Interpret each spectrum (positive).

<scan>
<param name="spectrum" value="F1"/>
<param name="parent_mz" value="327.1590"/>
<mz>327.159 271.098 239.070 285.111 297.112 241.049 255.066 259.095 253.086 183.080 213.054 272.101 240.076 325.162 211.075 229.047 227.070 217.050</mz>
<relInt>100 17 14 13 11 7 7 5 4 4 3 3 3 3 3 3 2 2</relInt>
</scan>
Likely formula C20H22O4 ([M+H]+, ion C20H23O4+). Elutes at 5.5 min.
Candidates for C20H22O4 [M+H]+, with the chance of each: 0.29 Dentatin, C=CC(C)(C)c1c2c(c(OC)c3ccc(=O)oc13)C=CC(C)(C)O2; 0.17 C=CC(C)(C)c1c(OC)c2c(c3ccc(=O)oc13)OC(C)(C)C=C2; 0.54 none of these
Fragment ions: 327.159: C20H23O4+ (precursor); 297.112: C18H17O4+ (loss of C2H6); 285.111: C17H17O4+ (loss of C3H6); 255.066: C15H11O4+ (loss of C5H12); 253.086: C16H13O3+ (loss of C4H10O); 241.049: C14H9O4+ (loss of C6H14); 239.070: C15H11O3+ (loss of C5H12O); 227.070: C14H11O3+ (loss of C6H12O); 217.050: C12H9O4+ (loss of C8H14); 213.054: C13H9O3+ (loss of C7H14O); 211.075: C14H11O2+ (loss of C6H12O2); 183.080: C13H11O+ (loss of C7H12O3)

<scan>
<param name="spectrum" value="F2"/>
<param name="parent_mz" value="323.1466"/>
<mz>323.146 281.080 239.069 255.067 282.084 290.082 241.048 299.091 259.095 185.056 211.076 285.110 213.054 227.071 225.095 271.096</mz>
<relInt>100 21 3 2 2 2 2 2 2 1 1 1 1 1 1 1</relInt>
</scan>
Ion formula C15H24NaO6+; adduct and structure open. Another ion of the same compound would help confirm this. Elutes at 5.5 min.

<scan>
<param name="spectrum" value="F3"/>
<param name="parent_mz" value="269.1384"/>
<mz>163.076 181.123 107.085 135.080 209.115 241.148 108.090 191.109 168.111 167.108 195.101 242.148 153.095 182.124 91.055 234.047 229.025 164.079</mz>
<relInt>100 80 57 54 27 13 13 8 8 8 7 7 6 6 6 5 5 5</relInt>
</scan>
Tentative composition C14H21O5+. A better scan would help confirm this. Elutes at 5.6 min.
Fragment ions: 195.101: C11H15O3+ (loss of C3H6O2); 181.123: C11H17O2+ (loss of C3H4O3); 163.076: C10H11O2+ (loss of C4H10O3); 135.080: C9H11O+ (loss of C5H10O4); 107.085: C8H11+ (loss of C6H10O5); 91.055: C7H7+ (loss of C7H14O5)

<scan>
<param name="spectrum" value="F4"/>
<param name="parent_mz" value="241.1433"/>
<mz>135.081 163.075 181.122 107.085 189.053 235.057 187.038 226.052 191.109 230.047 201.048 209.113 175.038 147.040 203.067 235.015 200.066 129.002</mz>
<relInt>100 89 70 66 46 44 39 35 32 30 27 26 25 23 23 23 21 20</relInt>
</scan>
Ion formula C13H21O4+; adduct and structure open. Some main peaks are unassigned, so the spectrum may be mixed. Elutes at 5.6 min.

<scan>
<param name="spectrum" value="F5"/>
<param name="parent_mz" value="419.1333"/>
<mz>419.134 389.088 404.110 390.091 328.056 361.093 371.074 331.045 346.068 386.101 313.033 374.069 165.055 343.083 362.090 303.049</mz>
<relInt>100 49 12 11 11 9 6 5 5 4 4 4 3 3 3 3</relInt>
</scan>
[M+H]+ of C21H22O9; a weak lead is 7-Hydroxy-3,3',4',5,6,8-hexamethoxyflavone, COc1ccc(-c2oc3c(OC)c(O)c(OC)c(OC)c3c(=O)c2OC)cc1OC or something close to it. Elutes at 5.6 min.
Candidates for C21H22O9 [M+H]+, with the chance of each: 0.30 COc1ccc(-c2oc3c(OC)c(OC)c(OC)c(O)c3c(=O)c2OC)cc1OC; 0.07 Natsudaidain, COc1ccc(-c2oc3c(OC)c(OC)c(OC)c(OC)c3c(=O)c2O)cc1OC; 0.05 7-Hydroxy-3,3',4',5,6,8-hexamethoxyflavone, COc1ccc(-c2oc3c(OC)c(O)c(OC)c(OC)c3c(=O)c2OC)cc1OC; 0.03 Gardenin A, COc1cc(-c2cc(=O)c3c(O)c(OC)c(OC)c(OC)c3o2)cc(OC)c1OC; 0.55 none of these
Fragment ions: 419.134: C21H23O9+ (precursor); 404.110: C20H20O9+•; 389.088: C19H17O9+ (loss of C2H6); 361.093: C18H17O8+ (loss of C3H6O); 331.045: C16H11O8+ (loss of C5H12O); 303.049: C15H11O7+ (loss of C6H12O2); 165.055: C9H9O3+

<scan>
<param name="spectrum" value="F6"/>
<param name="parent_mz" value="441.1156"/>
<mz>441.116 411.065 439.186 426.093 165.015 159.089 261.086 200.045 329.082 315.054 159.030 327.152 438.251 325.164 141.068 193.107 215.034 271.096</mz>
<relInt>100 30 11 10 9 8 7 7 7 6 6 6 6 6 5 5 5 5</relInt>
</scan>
Tentative composition C21H22NaO9+. A better scan would help confirm this. Elutes at 5.6 min.

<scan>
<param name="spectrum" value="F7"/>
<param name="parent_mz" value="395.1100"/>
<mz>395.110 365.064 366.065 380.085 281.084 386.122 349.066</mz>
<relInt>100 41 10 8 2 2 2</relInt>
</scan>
Likely formula C20H20O7 ([M+Na]+, ion C20H20NaO7+). A better scan would help confirm this. Elutes at 5.6 min.
Candidates for C20H20O7 [M+Na]+, with the chance of each: 0.09 Quercetin Pentamethyl Ether, COc1cc(OC)c2c(=O)c(OC)c(-c3ccc(OC)c(OC)c3)oc2c1; 0.04 COc1cc(-c2cc(=O)c3c(OC)ccc(OC)c3o2)cc(OC)c1OC; 0.03 Tangeritin, COc1ccc(-c2cc(=O)c3c(OC)c(OC)c(OC)c(OC)c3o2)cc1; 0.84 none of these
Fragment ions: 395.110: C20H20NaO7+ (precursor); 365.064: C18H14NaO7+ (loss of C2H6)

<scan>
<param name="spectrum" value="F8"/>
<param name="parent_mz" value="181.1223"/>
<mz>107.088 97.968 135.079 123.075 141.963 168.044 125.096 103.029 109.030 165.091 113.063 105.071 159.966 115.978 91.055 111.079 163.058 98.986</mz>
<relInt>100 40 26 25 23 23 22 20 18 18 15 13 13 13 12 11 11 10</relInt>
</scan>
Ion formula C11H17O2+; adduct and structure open. A better scan would help confirm this. Some main peaks are unassigned, so the spectrum may be mixed. Elutes at 5.7 min.

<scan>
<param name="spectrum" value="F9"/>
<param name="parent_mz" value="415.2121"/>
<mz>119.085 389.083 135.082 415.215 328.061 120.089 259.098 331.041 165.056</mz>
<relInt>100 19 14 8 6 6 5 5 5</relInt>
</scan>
Likely formula C24H30O6 ([M+H]+, ion C24H31O6+). Elutes at 5.7 min.
Candidates for C24H30O6 [M+H]+, with the chance of each: 0.15 Austinoneol, C=C1C2(C)CC3=C(C)C4(C=CC(=O)OC4(C)C)CCC3(C)C1(C(=O)OC)C(=O)C2O; 0.85 none of these
Fragment ions: 415.215: C24H31O6+ (precursor); 119.085: C9H11+

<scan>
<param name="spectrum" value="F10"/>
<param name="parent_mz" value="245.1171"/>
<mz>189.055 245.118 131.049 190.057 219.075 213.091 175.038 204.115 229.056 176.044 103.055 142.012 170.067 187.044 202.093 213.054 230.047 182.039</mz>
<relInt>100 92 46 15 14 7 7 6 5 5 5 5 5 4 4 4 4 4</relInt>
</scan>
[M+H]+ of C15H16O3; a weak lead is Osthole, COc1ccc2ccc(=O)oc2c1CC=C(C)C or something close to it. Elutes at 5.8 min.
Candidates for C15H16O3 [M+H]+, with the chance of each: 0.34 Osthole, COc1ccc2ccc(=O)oc2c1CC=C(C)C; 0.07 7-methoxy-8-pent-2-enylchromen-2-one, CCC=CCc1c(OC)ccc2ccc(=O)oc12; 0.03 7-methoxy-8-(3-methylbut-3-enyl)chromen-2-one, C=C(C)CCc1c(OC)ccc2ccc(=O)oc12; 0.56 none of these
Fragment ions: 245.118: C15H17O3+ (precursor); 213.091: C14H13O2+ (loss of CH4O); 189.055: C11H9O3+ (loss of C4H8); 175.038: C10H7O3+ (loss of C5H10); 131.049: C9H7O+ (loss of C6H10O2); 103.055: C8H7+ (loss of C7H10O3)

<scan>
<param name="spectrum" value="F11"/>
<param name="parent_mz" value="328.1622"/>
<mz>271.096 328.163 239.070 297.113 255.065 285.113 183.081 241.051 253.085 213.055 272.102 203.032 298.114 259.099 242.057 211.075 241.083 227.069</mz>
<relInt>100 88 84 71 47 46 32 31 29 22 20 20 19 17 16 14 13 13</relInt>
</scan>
Reads as calcium adduct ion (CaC15H30NO2S+). Elutes at 5.8 min.

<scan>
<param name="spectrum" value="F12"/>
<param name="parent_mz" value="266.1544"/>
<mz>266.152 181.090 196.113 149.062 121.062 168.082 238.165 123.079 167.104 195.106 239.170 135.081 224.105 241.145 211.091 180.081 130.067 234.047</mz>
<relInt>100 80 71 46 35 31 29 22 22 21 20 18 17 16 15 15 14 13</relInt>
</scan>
By mass alone: 135.081 C9H11O+. Elutes at 5.8 min.

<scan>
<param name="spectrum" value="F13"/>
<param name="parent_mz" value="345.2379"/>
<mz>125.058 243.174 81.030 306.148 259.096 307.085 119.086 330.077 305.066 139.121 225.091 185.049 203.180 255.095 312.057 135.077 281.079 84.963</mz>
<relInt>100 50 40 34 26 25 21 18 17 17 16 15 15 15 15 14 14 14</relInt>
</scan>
By mass alone: 119.086 C9H11+. Elutes at 5.8 min.

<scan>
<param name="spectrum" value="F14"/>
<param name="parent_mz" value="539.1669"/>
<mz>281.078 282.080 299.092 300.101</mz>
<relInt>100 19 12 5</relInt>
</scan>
Ion formula C30H28NaO8+; adduct and structure open. A better scan would help confirm this. Elutes at 5.8 min.
Fragment ions: 299.092: C17H15O5+; 281.078: C15H14NaO4+

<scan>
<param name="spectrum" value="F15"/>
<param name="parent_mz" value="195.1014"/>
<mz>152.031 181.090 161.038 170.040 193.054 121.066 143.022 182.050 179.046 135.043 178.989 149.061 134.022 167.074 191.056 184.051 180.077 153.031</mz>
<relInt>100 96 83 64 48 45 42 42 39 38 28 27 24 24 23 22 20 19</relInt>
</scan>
Ion formula C11H15O3+; adduct and structure open. A better scan would help confirm this. Some main peaks are unassigned, so the spectrum may be mixed. Elutes at 5.8 min.

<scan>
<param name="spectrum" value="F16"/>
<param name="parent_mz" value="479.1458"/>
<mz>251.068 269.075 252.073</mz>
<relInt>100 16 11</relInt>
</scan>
Tentative composition C28H24NaO6+. A better scan would help confirm this. Elutes at 5.8 min.
Fragment ions: 251.068: C14H12NaO3+

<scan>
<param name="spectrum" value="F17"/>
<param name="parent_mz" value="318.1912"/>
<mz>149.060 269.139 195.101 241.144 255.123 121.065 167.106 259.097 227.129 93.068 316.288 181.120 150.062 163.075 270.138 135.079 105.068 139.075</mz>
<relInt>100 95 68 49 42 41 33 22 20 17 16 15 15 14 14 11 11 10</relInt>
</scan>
Likely formula C15H24O6 ([M+NH4]+, ion C15H28NO6+). A better scan would help confirm this. Elutes at 5.8 min.
Fragment ions: 269.139: C14H21O5+ (loss of CH7NO); 255.123: C13H19O5+ (loss of C2H9NO); 241.144: C13H21O4+ (loss of C2H7NO2); 227.129: C12H19O4+ (loss of C3H9NO2); 163.075: C10H11O2+ (loss of C5H17NO4); 149.060: C9H9O2+ (loss of C6H19NO4); 139.075: C8H11O2+ (loss of C7H17NO4); 121.065: C8H9O+ (loss of C7H19NO5)

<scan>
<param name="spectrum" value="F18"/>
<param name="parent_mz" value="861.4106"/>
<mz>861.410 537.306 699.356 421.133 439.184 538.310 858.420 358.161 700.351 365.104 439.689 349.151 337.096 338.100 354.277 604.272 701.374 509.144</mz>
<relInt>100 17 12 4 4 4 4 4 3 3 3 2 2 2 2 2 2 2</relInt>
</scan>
Tentative composition C39H66NaO19+. A better scan would help confirm this. Elutes at 5.8 min.
Fragment ions: 861.410: C39H66NaO19+ (precursor); 699.356: C33H56NaO14+ (loss of C6H10O5); 537.306: C29H45O9+; 365.104: C12H22NaO11+; 338.100: C16H18O8+•

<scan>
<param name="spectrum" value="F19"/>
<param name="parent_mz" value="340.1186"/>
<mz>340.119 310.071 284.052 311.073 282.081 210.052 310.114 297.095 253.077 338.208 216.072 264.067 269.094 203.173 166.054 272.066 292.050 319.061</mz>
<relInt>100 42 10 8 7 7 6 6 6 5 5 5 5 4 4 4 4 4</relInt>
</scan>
Tentative composition C19H18NO5+. Elutes at 5.8 min.

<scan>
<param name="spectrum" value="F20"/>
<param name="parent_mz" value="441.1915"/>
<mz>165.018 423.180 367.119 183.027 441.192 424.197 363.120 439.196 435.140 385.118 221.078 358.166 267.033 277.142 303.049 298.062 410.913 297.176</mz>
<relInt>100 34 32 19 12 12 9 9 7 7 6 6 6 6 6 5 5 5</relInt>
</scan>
Tentative composition C25H29O7+. Elutes at 5.9 min.
Fragment ions: 441.192: C25H29O7+ (precursor); 423.180: C25H27O6+ (loss of H2O); 367.119: C21H19O6+ (loss of C4H10O); 303.049: C15H11O7+ (loss of C10H18); 277.142: C16H21O4+ (loss of C9H8O3); 165.018: C8H5O4+

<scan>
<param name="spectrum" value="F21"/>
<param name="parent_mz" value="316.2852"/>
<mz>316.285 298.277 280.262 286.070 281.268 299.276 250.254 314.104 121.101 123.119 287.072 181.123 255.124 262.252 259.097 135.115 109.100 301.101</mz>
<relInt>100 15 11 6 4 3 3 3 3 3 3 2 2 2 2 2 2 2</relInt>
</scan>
Tentative composition C18H38NO3+. Elutes at 5.9 min.

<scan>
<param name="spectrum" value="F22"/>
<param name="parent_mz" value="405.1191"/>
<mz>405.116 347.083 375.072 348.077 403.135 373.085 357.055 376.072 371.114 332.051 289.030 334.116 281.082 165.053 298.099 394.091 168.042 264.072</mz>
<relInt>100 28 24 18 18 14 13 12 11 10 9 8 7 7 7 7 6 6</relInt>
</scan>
Ion formula C20H21O9+; adduct and structure open. A better scan would help confirm this. Elutes at 5.9 min.

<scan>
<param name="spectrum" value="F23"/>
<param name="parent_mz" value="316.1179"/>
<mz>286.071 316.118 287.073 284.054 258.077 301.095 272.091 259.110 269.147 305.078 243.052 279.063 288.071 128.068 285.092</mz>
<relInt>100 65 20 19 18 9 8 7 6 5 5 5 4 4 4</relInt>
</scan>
Likely formula C17H17NO5 ([M+H]+, ion C17H18NO5+). A better scan would help confirm this. Elutes at 6.0 min.
Fragment ions: 316.118: C17H18NO5+ (precursor); 286.071: C15H12NO5+ (loss of C2H6); 272.091: C15H14NO4+ (loss of C2H4O); 258.077: C14H12NO4+ (loss of C3H6O)

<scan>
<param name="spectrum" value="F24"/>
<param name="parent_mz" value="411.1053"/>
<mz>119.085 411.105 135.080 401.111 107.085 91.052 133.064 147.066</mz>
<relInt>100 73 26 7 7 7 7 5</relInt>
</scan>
Tentative composition C20H20NaO8+. A better scan would help confirm this. Elutes at 6.0 min.
Fragment ions: 411.105: C20H20NaO8+ (precursor); 135.080: C9H11O+; 133.064: C9H9O+; 119.085: C9H11+; 107.085: C8H11+

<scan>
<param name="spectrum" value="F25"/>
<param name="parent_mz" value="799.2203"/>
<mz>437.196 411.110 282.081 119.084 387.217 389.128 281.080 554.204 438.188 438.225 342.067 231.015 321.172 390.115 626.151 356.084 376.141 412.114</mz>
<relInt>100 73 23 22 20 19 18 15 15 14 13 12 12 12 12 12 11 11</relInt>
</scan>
Ion formula C40H40NaO16+; adduct and structure open. A better scan would help confirm this. Elutes at 6.0 min.
Candidates for C20H20O8 [2M+Na]+, with the chance of each: 0.12 5-Demethylnobiletin, COc1ccc(-c2cc(=O)c3c(O)c(OC)c(OC)c(OC)c3o2)cc1OC; 0.88 none of these
Fragment ions: 437.196: C26H29O6+; 411.110: C13H24NaO13+; 390.115: C16H22O11+•; 389.128: C13H25O13+; 387.217: C23H31O5+; 281.080: C17H13O4+

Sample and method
Sample origin: Citrus sinensis
MS platform: maXis 4G
Preparation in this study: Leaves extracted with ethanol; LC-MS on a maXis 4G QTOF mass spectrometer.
Method: maXis 4G LC-MS
Extract: ethanol
Material: leaf
Title: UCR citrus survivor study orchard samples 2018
